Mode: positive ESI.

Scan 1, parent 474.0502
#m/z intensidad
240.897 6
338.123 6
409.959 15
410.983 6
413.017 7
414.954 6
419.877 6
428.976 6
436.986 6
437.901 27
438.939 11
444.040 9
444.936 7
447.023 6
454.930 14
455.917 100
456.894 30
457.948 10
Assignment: Reads as inorganic or metal-containing ion. Confidence 0.65. RT = 1.6 min

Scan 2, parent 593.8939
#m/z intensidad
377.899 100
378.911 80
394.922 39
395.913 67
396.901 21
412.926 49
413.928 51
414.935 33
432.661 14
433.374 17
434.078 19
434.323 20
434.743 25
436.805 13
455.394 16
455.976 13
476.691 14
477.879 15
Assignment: Reads as inorganic or metal-containing ion. Confidence 0.65. RT = 2.6 min

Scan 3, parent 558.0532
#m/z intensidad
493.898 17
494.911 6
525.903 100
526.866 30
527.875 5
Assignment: Reads as inorganic or metal-containing ion. Confidence 0.65. RT = 2.7 min

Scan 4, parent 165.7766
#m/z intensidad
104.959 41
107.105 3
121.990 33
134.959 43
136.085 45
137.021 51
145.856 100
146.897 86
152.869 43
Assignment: Reads as inorganic or metal-containing ion. Confidence 0.65. RT = 3.4 min

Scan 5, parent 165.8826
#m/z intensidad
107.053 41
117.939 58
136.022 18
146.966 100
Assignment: Reads as inorganic or metal-containing ion. Confidence 0.65. RT = 3.5 min

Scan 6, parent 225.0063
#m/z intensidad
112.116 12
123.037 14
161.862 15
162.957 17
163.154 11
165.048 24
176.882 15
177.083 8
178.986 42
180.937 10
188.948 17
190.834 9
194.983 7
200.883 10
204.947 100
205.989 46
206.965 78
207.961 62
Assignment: Reads as inorganic or metal-containing ion. Confidence 0.65. RT = 3.6 min

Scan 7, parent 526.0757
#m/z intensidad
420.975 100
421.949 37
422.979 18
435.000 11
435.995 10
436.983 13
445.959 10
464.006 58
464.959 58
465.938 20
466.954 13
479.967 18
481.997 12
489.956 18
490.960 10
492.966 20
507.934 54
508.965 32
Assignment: Reads as inorganic or metal-containing ion. Confidence 0.65. RT = 6.0 min

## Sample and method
Source: Fungi
MS platform: amaZon X
Preparation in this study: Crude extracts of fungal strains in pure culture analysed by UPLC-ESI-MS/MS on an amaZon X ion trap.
Material: crude extract of pure fungal culture
Method: UPLC-ESI-MS/MS, amaZon X
Setting: root endosphere isolate
Title: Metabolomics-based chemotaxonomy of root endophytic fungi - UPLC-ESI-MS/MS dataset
